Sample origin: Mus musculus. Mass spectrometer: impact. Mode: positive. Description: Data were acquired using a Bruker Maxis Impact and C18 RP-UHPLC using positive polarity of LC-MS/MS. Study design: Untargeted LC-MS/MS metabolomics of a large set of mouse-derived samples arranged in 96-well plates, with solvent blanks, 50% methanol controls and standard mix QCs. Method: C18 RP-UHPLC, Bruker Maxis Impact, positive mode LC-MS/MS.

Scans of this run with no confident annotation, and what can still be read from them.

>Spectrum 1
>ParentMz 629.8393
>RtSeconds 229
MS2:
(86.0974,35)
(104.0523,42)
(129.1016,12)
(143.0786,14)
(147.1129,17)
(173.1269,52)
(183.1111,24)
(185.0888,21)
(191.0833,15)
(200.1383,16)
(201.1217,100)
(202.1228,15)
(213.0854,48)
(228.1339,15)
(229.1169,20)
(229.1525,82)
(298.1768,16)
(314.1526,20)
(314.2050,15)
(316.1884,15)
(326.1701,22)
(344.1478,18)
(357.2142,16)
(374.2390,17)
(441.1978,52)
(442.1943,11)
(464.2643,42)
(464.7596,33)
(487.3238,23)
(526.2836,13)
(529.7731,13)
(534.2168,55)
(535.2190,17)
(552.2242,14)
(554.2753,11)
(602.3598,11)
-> Low-mass fragments fit 129.1016 C6H13N2O+.

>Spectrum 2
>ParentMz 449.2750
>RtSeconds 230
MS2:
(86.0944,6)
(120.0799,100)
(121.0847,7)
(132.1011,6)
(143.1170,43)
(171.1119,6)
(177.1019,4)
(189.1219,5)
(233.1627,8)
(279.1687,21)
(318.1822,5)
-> C23H37N4O5+; most likely C23H36N4O5 as [M+H]+. No structure assigned. Class: Polypeptides. A better scan would help confirm this.
Peak assignments: 318.1822 C22H24NO+ loss of CH13N3O4; 279.1687 C15H23N2O3+ loss of C8H14N2O2; 233.1627 C14H21N2O+; 189.1219 C8H17N2O3+; 177.1019 C10H13N2O+; 171.1119 C8H15N2O2+; 143.1170 C7H15N2O+; 132.1011 C6H14NO2+

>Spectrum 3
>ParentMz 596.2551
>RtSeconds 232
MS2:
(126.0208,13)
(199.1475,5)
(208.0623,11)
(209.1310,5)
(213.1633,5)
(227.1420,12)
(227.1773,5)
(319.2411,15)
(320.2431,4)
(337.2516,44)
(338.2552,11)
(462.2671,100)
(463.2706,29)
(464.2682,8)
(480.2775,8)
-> [M+H]+ of C26H45NO10S2; a weak lead is 3-Sulfocholyltaurine, CC(CCC(=O)NCCS(=O)(=O)O)C1CCC2C3C(O)CC4CC(OS(=O)(=O)O)CCC4(C)C3CC(O)C12C or something close to it. Class: Steroids and steroid derivatives.
Peak assignments: 337.2516 C24H33O+; 319.2411 C24H31+; 227.1773 C17H23+; 227.1420 C16H19O+; 213.1633 C16H21+; 209.1310 C16H17+; 208.0623 C7H14NO4S+; 199.1475 C15H19+; 126.0208 C2H8NO3S+
Chance of each structure for C26H45NO10S2 [M+H]+: 0.40 3-Sulfocholyltaurine, CC(CCC(=O)NCCS(=O)(=O)O)C1CCC2C3C(O)CC4CC(OS(=O)(=O)O)CCC4(C)C3CC(O)C12C; 0.13 CC(CCC(=O)NCCS(=O)(=O)O)C1CCC2C3C(OS(=O)(=O)O)CC4CC(O)CCC4(C)C3CC(O)C12C; 0.06 CC(CCC(=O)NCCS(=O)(=O)O)C1CCC2C3C(OS(=O)(=O)O)C(O)C4CC(O)CCC4(C)C3CCC12C; 0.41 none of these

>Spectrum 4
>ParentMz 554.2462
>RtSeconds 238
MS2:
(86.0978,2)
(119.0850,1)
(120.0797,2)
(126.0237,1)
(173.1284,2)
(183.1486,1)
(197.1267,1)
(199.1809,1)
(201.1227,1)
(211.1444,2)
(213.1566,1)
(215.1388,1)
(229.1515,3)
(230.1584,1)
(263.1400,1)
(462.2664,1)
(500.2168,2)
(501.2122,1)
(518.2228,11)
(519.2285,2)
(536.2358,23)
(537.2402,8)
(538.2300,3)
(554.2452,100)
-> Neutral losses: 2 H2O to 518.2228. Tentative formulas, best first: C27H37N3NaO8+, score 0.51. If right, neutral C27H37N3O8, [M+Na]+. Under C27H37N3NaO8+: main product ions: 536.2358 C27H35N3NaO7+, 229.1515 C9H22N2NaO3+, 213.1566 C9H22N2NaO2+, 197.1267 C10H17N2O2+, 183.1486 C10H19N2O+, 119.0850 C9H11+.

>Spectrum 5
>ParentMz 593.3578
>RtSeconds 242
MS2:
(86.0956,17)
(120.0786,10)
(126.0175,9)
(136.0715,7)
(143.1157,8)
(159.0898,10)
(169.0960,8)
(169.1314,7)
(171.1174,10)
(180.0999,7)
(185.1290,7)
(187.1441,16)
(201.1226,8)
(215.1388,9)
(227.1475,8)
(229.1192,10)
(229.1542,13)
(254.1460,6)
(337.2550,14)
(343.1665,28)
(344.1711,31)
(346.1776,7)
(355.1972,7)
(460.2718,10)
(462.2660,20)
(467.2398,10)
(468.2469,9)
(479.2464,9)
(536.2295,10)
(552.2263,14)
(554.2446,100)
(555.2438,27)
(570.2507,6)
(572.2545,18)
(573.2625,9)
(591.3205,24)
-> Low-mass fragments fit 159.0898 C10H11N2+, 126.0175 C5H4NO3+, 86.0956 C5H12N+.

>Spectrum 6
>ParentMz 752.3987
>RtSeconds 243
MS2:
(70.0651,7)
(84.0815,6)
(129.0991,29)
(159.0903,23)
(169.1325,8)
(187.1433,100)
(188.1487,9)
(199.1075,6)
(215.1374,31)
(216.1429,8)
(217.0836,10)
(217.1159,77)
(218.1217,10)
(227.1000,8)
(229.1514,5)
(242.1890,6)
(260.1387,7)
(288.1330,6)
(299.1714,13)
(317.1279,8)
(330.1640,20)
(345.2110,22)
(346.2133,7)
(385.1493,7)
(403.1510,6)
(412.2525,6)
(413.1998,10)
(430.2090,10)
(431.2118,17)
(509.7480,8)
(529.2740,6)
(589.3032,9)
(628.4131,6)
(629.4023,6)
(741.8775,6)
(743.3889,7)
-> Low-mass fragments fit 159.0903 C10H11N2+, 70.0651 C4H8N+.

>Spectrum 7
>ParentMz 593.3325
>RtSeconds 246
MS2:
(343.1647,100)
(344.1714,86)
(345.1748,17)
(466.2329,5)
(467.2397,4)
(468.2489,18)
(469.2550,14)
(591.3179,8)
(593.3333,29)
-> C33H45N4O6+; most likely C33H44N4O6 as [M+H]+. No structure assigned. Class: Tetrapyrroles and derivatives.
Peak assignments: 593.3333 C33H45N4O6+ (precursor); 469.2550 C28H37O6+ loss of C5H8N4; 467.2397 C28H35O6+ loss of C5H10N4; 344.1714 C19H24N2O4+•; 343.1647 C19H23N2O4+
Chance of each structure for C33H44N4O6 [M+H]+: 0.12 CCC1=C(C)C(=O)NC1CC1=NC(=Cc2[nH]c(CC3NC(=O)C(CC)C3C)c(C)c2CCC(=O)O)C(CCC(=O)O)=C1C (in silico); 0.04 CCC=C(C)C(Cc1[nH]c(C=C2N=C(CC3NC(=O)C(C)=C3CC)C(C)=C2CCC(=O)O)c(CCC(=O)O)c1C)NC=O; 0.84 none of these

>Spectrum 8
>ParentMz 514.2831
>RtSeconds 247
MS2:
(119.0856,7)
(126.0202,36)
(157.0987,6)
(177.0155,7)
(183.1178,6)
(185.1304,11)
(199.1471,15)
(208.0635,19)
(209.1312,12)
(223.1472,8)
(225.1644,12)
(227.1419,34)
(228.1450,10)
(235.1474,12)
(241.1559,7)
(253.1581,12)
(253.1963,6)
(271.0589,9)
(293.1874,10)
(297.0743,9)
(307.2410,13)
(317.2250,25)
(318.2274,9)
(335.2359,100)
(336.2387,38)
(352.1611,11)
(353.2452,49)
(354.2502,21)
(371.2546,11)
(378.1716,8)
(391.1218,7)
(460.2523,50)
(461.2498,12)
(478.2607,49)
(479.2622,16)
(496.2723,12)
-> Tentatively 7-oxo-taurodeoxycholate, CC(CCC(=O)NCCS(=O)(=O)O)C1CCC2C3C(=O)CC4CC(O)CCC4(C)C3CC(O)C12C (C26H43NO7S, [M+H]+). Class: Steroids and steroid derivatives.
Peak assignments: 496.2723 C26H42NO6S+ loss of H2O; 478.2607 C26H40NO5S+ loss of 2 H2O; 371.2546 C24H35O3+ loss of C2H9NO4S; 353.2452 C24H33O2+ loss of C2H11NO5S; 335.2359 C24H31O+ loss of C2H13NO6S; 317.2250 C24H29+ loss of C2H15NO7S; 307.2410 C23H31+; 271.0589 C15H11O5+; 253.1963 C16H29S+; 253.1581 C18H21O+; 241.1559 C17H21O+; 235.1474 C18H19+; 227.1419 C16H19O+; 225.1644 C14H25S+; 223.1472 C17H19+; 209.1312 C16H17+; 208.0635 C7H14NO4S+; 199.1471 C15H19+; 185.1304 C14H17+; 126.0202 C2H8NO3S+; 119.0856 C9H11+
Chance of each structure for C26H43NO7S [M+H]+: 0.69 7-oxo-taurodeoxycholate, CC(CCC(=O)NCCS(=O)(=O)O)C1CCC2C3C(=O)CC4CC(O)CCC4(C)C3CC(O)C12C; 0.31 none of these

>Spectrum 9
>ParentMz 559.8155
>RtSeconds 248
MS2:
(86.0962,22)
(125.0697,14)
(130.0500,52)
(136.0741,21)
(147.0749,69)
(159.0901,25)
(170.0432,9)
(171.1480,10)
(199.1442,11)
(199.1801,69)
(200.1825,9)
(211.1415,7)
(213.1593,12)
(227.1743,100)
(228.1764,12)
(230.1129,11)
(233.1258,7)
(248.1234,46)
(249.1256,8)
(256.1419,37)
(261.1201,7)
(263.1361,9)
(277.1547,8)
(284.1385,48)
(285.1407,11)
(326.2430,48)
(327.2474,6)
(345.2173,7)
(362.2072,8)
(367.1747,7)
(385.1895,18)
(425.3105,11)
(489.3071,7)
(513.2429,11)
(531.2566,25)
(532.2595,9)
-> Low-mass fragments fit 159.0901 C10H11N2+, 147.0749 C5H11N2O3+, 86.0962 C5H12N+.

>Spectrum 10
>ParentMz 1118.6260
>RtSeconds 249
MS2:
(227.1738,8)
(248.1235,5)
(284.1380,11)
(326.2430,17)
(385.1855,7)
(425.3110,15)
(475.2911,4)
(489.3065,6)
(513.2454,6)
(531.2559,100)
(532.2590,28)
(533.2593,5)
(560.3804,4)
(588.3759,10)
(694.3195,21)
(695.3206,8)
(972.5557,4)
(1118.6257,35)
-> Ion formula probably C56H84N11O13+. Some main peaks are unassigned, so the spectrum may be mixed.

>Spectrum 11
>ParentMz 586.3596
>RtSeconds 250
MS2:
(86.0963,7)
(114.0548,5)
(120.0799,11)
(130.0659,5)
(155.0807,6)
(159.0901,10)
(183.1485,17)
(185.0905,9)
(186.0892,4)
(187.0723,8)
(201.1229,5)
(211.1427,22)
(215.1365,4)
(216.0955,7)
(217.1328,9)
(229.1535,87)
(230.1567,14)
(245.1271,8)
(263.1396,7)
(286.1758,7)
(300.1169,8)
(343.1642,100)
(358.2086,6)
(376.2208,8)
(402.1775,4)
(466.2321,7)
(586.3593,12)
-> C31H48N5O6+; most likely C31H47N5O6 as [M+H]+. No structure assigned. Class: Polypeptides. A better scan would help confirm this.
Peak assignments: 586.3593 C31H48N5O6+ (precursor); 376.2208 C20H30N3O4+; 358.2086 C20H28N3O3+; 343.1642 C19H23N2O4+; 300.1169 C12H18N3O6+; 245.1271 C14H17N2O2+; 229.1535 C11H21N2O3+; 217.1328 C13H17N2O+; 216.0955 C8H14N3O4+; 211.1427 C11H19N2O2+; 201.1229 C9H17N2O3+; 186.0892 C12H12NO+; 185.0905 C8H13N2O3+; 183.1485 C10H19N2O+; 159.0901 C10H11N2+; 155.0807 C7H11N2O2+; 114.0548 C5H8NO2+; 86.0963 C5H12N+

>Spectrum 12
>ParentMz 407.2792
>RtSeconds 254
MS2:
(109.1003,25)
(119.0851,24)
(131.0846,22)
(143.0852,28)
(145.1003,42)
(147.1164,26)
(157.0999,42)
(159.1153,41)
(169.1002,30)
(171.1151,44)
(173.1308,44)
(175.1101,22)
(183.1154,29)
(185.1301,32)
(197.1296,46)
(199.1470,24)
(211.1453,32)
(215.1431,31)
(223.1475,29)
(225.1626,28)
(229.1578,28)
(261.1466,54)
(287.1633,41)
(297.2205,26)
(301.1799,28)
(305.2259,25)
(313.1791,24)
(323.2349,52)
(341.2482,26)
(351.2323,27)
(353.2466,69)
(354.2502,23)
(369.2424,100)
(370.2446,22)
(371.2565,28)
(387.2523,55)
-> The ion is C24H39O5+. Class: Steroids and steroid derivatives.
Peak assignments: 371.2565 C24H35O3+ loss of 2 H2O; 353.2466 C24H33O2+ loss of 3 H2O; 323.2349 C23H31O+ loss of CH8O4; 305.2259 C23H29+ loss of CH10O5; 297.2205 C21H29O+ loss of C3H10O4; 261.1466 C16H21O3+ loss of C8H18O2; 229.1578 C16H21O+ loss of C8H18O4; 223.1475 C17H19+ loss of C7H20O5; 199.1470 C15H19+; 183.1154 C14H15+; 175.1101 C12H15O+; 173.1308 C13H17+; 171.1151 C13H15+; 169.1002 C13H13+; 159.1153 C12H15+; 157.0999 C12H13+; 147.1164 C11H15+; 145.1003 C11H13+; 143.0852 C11H11+; 131.0846 C10H11+; 119.0851 C9H11+; 109.1003 C8H13+
Chance of each structure for C24H38O5 [M+H]+: 0.07 7-Ketodeoxycholic acid, CC(CCC(=O)O)C1CCC2C3C(=O)CC4CC(O)CCC4(C)C3CC(O)C12C; 0.04 CC(CCC(=O)O)C1CCC2C3C(=CC(O)C12C)C1(C)CCC(O)CC1CC3O; 0.03 3beta,7alpha,12alpha-Trihydroxychol-5-en-24-oic Acid, CC(CCC(=O)O)C1CCC2C3C(O)C=C4CC(O)CCC4(C)C3CC(O)C12C; 0.86 none of these

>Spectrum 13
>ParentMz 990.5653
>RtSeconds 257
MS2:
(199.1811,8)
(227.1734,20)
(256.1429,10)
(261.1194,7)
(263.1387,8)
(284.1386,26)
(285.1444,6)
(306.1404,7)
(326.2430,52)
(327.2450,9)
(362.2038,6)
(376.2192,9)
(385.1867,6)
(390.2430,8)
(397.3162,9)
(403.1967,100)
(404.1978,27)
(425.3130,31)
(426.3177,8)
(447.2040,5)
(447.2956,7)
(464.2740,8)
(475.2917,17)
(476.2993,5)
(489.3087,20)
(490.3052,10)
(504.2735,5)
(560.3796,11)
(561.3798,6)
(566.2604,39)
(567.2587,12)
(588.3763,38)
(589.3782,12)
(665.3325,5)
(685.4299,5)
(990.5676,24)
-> Ion formula probably C51H76N9O11+.
Peak assignments: 990.5676 C51H76N9O11+ (precursor); 567.2587 C33H35N4O5+; 390.2430 C15H32N7O5+; 263.1387 C14H19N2O3+; 261.1194 C10H13N8O+; 256.1429 C15H18N3O+; 227.1734 C12H23N2O2+

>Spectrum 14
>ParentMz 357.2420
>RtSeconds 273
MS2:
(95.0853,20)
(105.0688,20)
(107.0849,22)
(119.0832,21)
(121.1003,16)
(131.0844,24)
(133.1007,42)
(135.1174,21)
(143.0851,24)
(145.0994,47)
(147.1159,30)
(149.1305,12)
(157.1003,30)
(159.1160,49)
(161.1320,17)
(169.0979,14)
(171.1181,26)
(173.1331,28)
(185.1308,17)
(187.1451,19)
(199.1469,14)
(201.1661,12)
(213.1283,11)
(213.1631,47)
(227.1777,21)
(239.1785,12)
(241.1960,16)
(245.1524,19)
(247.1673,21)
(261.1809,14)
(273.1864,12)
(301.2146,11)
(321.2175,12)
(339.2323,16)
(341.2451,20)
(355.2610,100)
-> The ion is C23H33O3+. Class: Steroids and steroid derivatives.
Peak assignments: 321.2175 C23H29O+ loss of 2 H2O; 301.2146 C20H29O2+ loss of C3H4O; 247.1673 C16H23O2+ loss of C7H10O; 245.1524 C16H21O2+ loss of C7H12O; 239.1785 C18H23+ loss of C5H10O3; 227.1777 C17H23+ loss of C6H10O3; 213.1631 C16H21+ loss of C7H12O3; 199.1469 C15H19+ loss of C8H14O3; 185.1308 C14H17+ loss of C9H16O3; 161.1320 C12H17+ loss of C11H16O3; 159.1160 C12H15+ loss of C11H18O3; 157.1003 C12H13+; 149.1305 C11H17+; 147.1159 C11H15+; 145.0994 C11H13+; 143.0851 C11H11+; 133.1007 C10H13+; 131.0844 C10H11+; 121.1003 C9H13+; 107.0849 C8H11+; 105.0688 C8H9+; 95.0853 C7H11+

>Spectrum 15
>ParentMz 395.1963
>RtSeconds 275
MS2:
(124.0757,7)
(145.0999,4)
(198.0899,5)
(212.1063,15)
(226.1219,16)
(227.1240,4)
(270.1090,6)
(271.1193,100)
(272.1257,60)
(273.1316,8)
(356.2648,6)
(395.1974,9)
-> C23H27N2O4+; most likely C23H26N2O4 as [M+H]+. No structure assigned. A better scan would help confirm this.
Peak assignments: 395.1974 C23H27N2O4+ (precursor); 272.1257 C16H18NO3+ loss of C7H9NO; 271.1193 C16H17NO3+•; 226.1219 C15H16NO+ loss of C8H11NO3; 212.1063 C14H14NO+ loss of C9H13NO3; 198.0899 C13H12NO+ loss of C10H15NO3; 145.0999 C11H13+; 124.0757 C7H10NO+

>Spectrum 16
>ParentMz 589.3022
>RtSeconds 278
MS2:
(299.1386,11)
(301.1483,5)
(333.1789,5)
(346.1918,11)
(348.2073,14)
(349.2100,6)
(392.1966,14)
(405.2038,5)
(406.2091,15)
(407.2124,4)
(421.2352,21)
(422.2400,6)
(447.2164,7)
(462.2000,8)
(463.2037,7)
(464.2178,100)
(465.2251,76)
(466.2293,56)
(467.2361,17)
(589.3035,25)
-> C33H41N4O6+; most likely C33H40N4O6 as [M+H]+. No structure assigned. Class: Tetrapyrroles and derivatives.
Peak assignments: 589.3035 C33H41N4O6+ (precursor); 467.2361 C26H33N3O5+•; 466.2293 C26H32N3O5+ loss of C7H9NO; 465.2251 C28H33O6+ loss of C5H8N4; 464.2178 C31H30NO3+ loss of C2H11N3O3; 462.2000 C26H28N3O5+ loss of C7H13NO; 406.2091 C24H28N3O3+ loss of C9H13NO3; 405.2038 C26H29O4+ loss of C7H12N4O2; 348.2073 C24H28O2+•; 346.1918 C24H26O2+•; 333.1789 C18H25N2O4+; 301.1483 C12H21N4O5+; 299.1386 C17H19N2O3+
Chance of each structure for C33H40N4O6 [M+H]+: 0.13 CC=C1C(=CC2=NC(=Cc3[nH]c(CC4NC(=O)C(CC)=C4C)c(C)c3CCC(=O)O)C(CCC(=O)O)=C2C)NC(=O)C1C (in silico); 0.87 none of these
